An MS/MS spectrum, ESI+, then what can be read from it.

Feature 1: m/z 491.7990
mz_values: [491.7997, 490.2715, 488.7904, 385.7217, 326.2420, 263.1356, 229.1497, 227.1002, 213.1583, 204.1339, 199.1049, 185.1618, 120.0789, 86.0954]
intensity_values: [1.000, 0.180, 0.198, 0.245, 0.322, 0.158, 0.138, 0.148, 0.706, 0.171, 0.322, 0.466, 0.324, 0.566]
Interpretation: Small ions: 86.0954 C5H12N+. Commonly read as 86.0954 (leucine or isoleucine immonium), though other structures fit. RT 3.1 min.

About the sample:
Sample origin: Mus musculus
Instrument: maXis
Genotype: wild type
Strain: C57Bl/6
Material: feces
Treatment: normal chow diet
Method: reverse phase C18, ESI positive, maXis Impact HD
Antibiotics: none
Health: NASH,lean, adenomas
Time: 11 months
Extract: ethanol-water (9:1)
Data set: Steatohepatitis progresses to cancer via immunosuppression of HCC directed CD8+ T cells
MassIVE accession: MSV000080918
